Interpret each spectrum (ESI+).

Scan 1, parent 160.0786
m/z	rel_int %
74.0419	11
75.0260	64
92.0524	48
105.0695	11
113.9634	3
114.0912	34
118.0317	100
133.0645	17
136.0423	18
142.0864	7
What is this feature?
Losses from the precursor: C3H6 to 118.0317. Best ion formula, uncertain: C7H14NOS+. tR 568 s.

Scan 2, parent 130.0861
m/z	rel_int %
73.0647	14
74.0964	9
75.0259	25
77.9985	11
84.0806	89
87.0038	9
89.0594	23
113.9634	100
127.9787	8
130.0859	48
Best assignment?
Losses from the precursor: CH2O2 to 84.0806. C6H12NO2+; most likely C6H11NO2 as [M+H]+. No structure assigned. tR 579 s.

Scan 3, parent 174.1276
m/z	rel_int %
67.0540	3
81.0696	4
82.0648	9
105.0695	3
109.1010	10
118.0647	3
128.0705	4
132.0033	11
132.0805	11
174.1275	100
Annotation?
Losses from the precursor: C3H6 to 132.0805, C4H8 to 118.0647. Ion formula C12H16N+; adduct and structure open. tR 550 s.

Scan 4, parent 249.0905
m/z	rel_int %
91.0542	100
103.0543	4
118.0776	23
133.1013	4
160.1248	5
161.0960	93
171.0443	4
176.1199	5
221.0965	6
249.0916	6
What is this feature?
Best ion formula, uncertain: C17H13O2+. tR 562 s.

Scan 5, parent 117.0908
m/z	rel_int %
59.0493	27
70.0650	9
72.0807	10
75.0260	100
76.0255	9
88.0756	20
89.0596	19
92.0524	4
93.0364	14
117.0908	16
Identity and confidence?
Losses from the precursor: C2H4 to 89.0596. Ion formula C6H13O2+; adduct and structure open. A better scan would help confirm this. Some main peaks are unassigned, so the spectrum may be mixed. tR 580 s.

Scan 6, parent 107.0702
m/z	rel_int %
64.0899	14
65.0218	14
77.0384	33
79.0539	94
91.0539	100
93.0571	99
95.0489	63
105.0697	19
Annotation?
Ion formula C4H11O3+; adduct and structure open. A better scan would help confirm this. Some main peaks are unassigned, so the spectrum may be mixed. tR 558 s.

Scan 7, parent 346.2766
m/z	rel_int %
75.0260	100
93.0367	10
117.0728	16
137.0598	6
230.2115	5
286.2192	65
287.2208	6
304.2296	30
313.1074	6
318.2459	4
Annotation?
Losses from the precursor: C3H6 to 304.2296. Low-mass fragments fit 137.0598 C8H9O2+. Tentative formulas, best first: C19H40NO2S+ 0.14. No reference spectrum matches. tR 551 s.

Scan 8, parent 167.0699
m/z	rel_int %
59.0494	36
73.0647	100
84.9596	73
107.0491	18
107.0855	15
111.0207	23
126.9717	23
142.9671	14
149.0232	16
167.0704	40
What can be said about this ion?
Losses from the precursor: C2H4O2 to 107.0491. C9H11O3+; most likely C9H10O3 as [M+H]+. No structure assigned. tR 567 s.

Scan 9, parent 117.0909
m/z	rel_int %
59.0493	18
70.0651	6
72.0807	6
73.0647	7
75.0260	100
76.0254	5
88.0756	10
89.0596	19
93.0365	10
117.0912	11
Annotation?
Losses from the precursor: C2H4 to 89.0596. Ion formula C6H13O2+; adduct and structure open. May be an in-source fragment. Some main peaks are unassigned, so the spectrum may be mixed. tR 548 s.

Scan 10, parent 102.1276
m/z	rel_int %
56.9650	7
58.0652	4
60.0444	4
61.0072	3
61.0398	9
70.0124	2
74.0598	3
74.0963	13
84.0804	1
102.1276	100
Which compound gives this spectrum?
Losses from the precursor: C2H4 to 74.0963. Tentatively Triethylamine, CCN(CC)CC (C6H15N, [M+H]+). tR 572 s.

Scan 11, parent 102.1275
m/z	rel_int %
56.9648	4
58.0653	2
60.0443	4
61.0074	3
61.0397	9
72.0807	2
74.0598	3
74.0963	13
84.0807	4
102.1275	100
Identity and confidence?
Losses from the precursor: C2H4 to 74.0963. Tentatively Triethylamine, CCN(CC)CC (C6H15N, [M+H]+). tR 548 s.

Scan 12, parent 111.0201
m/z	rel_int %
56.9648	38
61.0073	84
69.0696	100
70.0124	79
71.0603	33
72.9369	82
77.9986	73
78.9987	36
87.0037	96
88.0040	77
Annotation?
No confident formula. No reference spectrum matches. tR 559 s.

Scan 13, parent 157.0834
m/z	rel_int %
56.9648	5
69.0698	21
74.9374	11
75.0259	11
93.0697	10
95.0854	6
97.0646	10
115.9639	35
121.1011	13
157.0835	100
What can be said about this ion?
Best ion formula, uncertain: C6H14NaO3+. A better scan would help confirm this. tR 559 s.

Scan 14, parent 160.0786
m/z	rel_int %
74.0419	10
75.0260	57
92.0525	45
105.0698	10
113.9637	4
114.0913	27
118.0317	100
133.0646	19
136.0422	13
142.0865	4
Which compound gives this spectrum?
Losses from the precursor: C3H6 to 118.0317. Best ion formula, uncertain: C7H14NOS+. tR 558 s.

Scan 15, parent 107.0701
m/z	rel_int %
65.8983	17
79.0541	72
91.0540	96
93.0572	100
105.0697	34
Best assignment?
Ion formula C4H11O3+; adduct and structure open. A better scan would help confirm this. Some main peaks are unassigned, so the spectrum may be mixed. tR 581 s.

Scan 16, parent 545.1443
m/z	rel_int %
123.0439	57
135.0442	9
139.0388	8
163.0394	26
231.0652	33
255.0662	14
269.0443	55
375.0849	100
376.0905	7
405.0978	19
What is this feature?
Best ion formula, uncertain: C30H25O10+. tR 570 s.

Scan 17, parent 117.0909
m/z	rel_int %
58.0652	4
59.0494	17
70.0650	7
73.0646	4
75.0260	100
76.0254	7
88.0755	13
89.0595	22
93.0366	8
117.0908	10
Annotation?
Losses from the precursor: C2H4 to 89.0595. Ion formula C6H13O2+; adduct and structure open. A better scan would help confirm this. Some main peaks are unassigned, so the spectrum may be mixed. tR 558 s.

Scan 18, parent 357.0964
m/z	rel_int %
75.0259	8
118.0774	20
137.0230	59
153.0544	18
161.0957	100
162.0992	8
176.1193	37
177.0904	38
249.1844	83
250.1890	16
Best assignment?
C19H17O7+; most likely C19H16O7 as [M+H]+. No structure assigned. tR 577 s.

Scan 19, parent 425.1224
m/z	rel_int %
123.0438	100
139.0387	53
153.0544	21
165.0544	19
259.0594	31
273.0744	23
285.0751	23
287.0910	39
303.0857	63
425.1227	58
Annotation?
C23H21O8+; most likely C23H20O8 as [M+H]+. No structure assigned. tR 577 s.
Chance of each structure for C23H20O8 [M+H]+: Oc1cc(O)cc(C=Cc2c(O)cc(O)c3c2OC(c2ccc(O)c(O)c2)C(O)C3)c1 0.18; Oc1ccc(C=COC2Cc3c(O)cc(O)cc3OC2c2cc(O)c(O)c(O)c2)cc1 0.07; none of these 0.75

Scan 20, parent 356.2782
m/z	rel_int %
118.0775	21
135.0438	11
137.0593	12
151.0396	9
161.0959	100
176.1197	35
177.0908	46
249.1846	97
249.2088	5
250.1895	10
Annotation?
Tentatively 1,4-bis(2-tert-butylperoxypropan-2-yl)benzene, CC(C)(C)OOC(C)(C)c1ccc(C(C)(C)OOC(C)(C)C)cc1 (C20H34O4, [M+NH4]+). tR 570 s.
Chance of each structure for C20H34O4 [M+NH4]+: 1,4-bis(2-tert-butylperoxypropan-2-yl)benzene, CC(C)(C)OOC(C)(C)c1ccc(C(C)(C)OOC(C)(C)C)cc1 0.55; none of these 0.45

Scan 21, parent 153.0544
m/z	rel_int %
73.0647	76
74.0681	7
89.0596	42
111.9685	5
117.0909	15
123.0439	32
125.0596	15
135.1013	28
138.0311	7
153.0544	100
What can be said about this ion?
Losses from the precursor: CO to 125.0596, CH2O to 123.0439. Ion formula C8H9O3+; adduct and structure open. May be an in-source fragment. tR 567 s.

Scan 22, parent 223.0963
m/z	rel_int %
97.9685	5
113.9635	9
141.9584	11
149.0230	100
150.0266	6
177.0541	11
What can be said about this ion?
Losses from the precursor: C2H6O to 177.0541. Tentatively Diethyl phthalate, CCOC(=O)c1ccccc1C(=O)OCC (C12H14O4, [M+H]+). Class: Benzene and substituted derivatives. tR 579 s.
Chance of each structure for C12H14O4 [M+H]+: Diethyl phthalate, CCOC(=O)c1ccccc1C(=O)OCC 0.58; none of these 0.42

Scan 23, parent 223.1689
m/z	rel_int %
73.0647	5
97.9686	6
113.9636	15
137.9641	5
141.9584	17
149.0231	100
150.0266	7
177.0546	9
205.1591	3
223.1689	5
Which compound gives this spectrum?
Best ion formula, uncertain: C14H23O2+. A better scan would help confirm this. Some main peaks are unassigned, so the spectrum may be mixed. tR 582 s.

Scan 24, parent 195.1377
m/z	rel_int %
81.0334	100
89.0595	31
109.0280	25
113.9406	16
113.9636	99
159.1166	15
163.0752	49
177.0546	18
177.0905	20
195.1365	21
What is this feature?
Losses from the precursor: 2 H2O to 159.1166. C12H19O2+; most likely C12H18O2 as [M+H]+. No structure assigned. tR 559 s.

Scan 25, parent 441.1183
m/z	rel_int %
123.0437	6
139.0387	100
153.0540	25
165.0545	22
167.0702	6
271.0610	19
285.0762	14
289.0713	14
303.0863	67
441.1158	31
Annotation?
C23H21O9+; most likely C23H20O9 as [M+H]+. No structure assigned. A better scan would help confirm this. tR 560 s.

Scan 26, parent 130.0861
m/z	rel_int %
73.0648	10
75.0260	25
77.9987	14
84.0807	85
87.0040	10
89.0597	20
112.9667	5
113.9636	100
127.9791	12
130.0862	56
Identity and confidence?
Losses from the precursor: CH2O2 to 84.0807. C6H12NO2+; most likely C6H11NO2 as [M+H]+. No structure assigned. tR 557 s.

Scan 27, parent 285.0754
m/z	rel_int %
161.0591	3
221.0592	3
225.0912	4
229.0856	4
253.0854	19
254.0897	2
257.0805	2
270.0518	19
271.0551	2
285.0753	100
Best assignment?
Losses from the precursor: CO to 257.0805, CH2O2 + H2O to 221.0592. Ion formula C16H13O5+; adduct and structure open. May be an in-source fragment. tR 568 s.

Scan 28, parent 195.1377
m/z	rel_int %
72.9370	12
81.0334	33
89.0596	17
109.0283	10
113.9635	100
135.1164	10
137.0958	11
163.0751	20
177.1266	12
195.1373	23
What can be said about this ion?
Losses from the precursor: H2O to 177.1266, C2H4O2 to 135.1164. C12H19O2+; most likely C12H18O2 as [M+H]+. No structure assigned. Some main peaks are unassigned, so the spectrum may be mixed. tR 570 s.

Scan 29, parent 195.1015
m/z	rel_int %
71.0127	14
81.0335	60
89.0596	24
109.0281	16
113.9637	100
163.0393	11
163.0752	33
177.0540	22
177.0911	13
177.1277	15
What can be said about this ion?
Losses from the precursor: H2O to 177.0911, CH4O to 163.0752. C11H15O3+; most likely C11H14O3 as [M+H]+. No structure assigned. tR 556 s.

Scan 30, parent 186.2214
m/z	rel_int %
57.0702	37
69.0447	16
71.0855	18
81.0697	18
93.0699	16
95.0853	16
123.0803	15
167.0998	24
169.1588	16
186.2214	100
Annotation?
Ion formula C12H28N+; adduct and structure open. tR 558 s.

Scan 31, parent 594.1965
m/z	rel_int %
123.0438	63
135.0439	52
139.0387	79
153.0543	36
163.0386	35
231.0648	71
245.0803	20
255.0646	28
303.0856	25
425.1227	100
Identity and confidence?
[M+NH4]+ of C31H28O11; a weak lead is COc1ccc(C2Oc3c(c(O)cc(O)c3C3c4ccc(O)cc4OC(c4ccc(O)c(O)c4)C3O)CC2O)cc1O or something close to it. tR 580 s.

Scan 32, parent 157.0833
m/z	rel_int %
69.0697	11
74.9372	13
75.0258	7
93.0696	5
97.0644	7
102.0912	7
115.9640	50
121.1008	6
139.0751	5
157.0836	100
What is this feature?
Best ion formula, uncertain: C6H14NaO3+. A better scan would help confirm this. tR 570 s.

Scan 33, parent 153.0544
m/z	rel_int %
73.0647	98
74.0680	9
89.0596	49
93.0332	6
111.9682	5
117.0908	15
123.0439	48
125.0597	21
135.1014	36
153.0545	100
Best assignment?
Losses from the precursor: CO to 125.0597, CH2O to 123.0439. Ion formula C8H9O3+; adduct and structure open. May be an in-source fragment. tR 555 s.

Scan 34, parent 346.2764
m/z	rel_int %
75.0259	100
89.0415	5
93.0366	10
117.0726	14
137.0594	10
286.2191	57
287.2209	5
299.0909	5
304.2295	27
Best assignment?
Losses from the precursor: C3H6 to 304.2295. Tentative formulas, best first: C19H40NO2S+ 0.12. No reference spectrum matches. tR 577 s.

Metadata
Organisms in the study include: Bacteria, Fungi
Acquired on: Q Exactive Plus
Extract: 50% methanol soak
Material: wood shavings extract
Method: reverse phase LC-MS/MS, Q Exactive Plus
Project: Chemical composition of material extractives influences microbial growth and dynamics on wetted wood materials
